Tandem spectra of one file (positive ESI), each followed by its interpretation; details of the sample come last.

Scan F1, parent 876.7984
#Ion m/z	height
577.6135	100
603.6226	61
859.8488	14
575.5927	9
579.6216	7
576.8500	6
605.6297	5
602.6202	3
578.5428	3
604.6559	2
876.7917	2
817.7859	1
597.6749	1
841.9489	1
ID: Composition C55H106NO6+; not identified further. Class: Glycerolipids. This scan alone may not settle the call. (p = 0.98). tR 5235 s.

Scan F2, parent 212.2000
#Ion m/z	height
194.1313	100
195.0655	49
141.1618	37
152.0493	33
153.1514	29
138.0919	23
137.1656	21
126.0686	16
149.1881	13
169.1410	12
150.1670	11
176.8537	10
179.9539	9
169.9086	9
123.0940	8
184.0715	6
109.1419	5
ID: Tentative composition C13H26NO+. Much of the strong signal is not assigned to this ion. tR 5212 s.

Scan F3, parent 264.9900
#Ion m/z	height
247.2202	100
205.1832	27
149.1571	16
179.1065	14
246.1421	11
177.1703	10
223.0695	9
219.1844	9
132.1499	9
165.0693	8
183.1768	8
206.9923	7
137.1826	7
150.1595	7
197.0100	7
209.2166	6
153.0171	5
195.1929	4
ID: Reads as inorganic or metal-containing ion. This scan alone may not settle the call. (p = 0.78). tR 5203 s.

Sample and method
Source: Papio anubis
Instrument: LTQ Orbitrap Velos (Thermo Scientific)
Sample: material: fetal cardiac tissue
Project: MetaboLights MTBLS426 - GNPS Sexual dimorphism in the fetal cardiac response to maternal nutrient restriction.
